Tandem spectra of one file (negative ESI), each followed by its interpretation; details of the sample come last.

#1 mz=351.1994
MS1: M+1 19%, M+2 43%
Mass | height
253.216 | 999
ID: Best ion formula, uncertain: C20H29O5-. The selected precursor is its M+2 isotope peak. RT = 102 s Collision energy 30.

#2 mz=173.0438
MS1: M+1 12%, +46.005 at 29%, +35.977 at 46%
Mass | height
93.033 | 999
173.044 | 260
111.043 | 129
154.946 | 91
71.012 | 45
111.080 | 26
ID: Best ion formula, uncertain: C7H9O5-. Another ion of the same compound would help confirm this. Much of the strong signal is not assigned to this ion. RT = 25 s Collision energy 30.

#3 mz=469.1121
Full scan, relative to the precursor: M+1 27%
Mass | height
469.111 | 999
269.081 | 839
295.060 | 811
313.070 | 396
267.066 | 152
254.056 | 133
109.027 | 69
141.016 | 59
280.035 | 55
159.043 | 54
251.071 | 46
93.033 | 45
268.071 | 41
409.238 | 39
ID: C24H21O10-; most likely C24H22O10 as [M-H]-. No structure assigned. RT = 28 s Collision energy 30.
Annotated peaks: m/z 469.111 C24H21O10- (precursor); m/z 313.070 C17H13O6-; m/z 295.060 C17H11O5-; m/z 269.081 C16H13O4-; m/z 267.066 C16H11O4-; m/z 254.056 C15H10O4-•; m/z 159.043 C10H7O2-; m/z 93.033 C6H5O-

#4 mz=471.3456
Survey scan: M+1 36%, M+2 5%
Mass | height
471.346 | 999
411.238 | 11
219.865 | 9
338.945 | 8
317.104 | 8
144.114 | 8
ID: Best ion formula, uncertain: C30H47O4-. RT = 79 s Collision energy 30.

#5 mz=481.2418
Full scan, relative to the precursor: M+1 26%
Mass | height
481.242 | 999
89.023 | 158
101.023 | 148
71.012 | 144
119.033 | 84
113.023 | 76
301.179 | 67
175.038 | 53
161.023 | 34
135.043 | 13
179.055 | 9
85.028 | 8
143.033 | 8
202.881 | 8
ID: C25H37O9-; most likely C25H38O9 as [M-H]-. No structure assigned. RT = 25 s Collision energy 30.

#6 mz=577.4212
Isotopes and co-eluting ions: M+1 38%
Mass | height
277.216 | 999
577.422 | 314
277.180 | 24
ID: Candidate ion formulas, none certain: C33H57N2O6- (score 0.37, explains 68%); C38H57O4- (score 0.11, explains 68%). RT = 89 s Collision energy 30.

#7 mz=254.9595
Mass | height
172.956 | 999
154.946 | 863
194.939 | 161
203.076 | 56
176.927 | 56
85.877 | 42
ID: Likely inorganic or metal-containing ion. The spectrum may be mixed. RT = 51 s Collision energy 30.

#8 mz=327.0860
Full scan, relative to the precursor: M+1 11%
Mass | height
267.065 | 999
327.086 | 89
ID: Best ion formula, uncertain: C18H15O6-. RT = 30 s Collision energy 30.
Annotated peaks: m/z 327.086 C18H15O6- (precursor); m/z 267.065 C16H11O4- (C2H4O2 lost)

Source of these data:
Source: Homo sapiens
Instrument: Thermo Q Exactive Plus Orbitrap
Study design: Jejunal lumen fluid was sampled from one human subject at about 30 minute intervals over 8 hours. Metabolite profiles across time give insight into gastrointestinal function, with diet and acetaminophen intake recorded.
Material: jejunum lumen supernatant
Method: CSH, negative mode
Time: time point 14
Sample metadata: factor: Time point 14
Title: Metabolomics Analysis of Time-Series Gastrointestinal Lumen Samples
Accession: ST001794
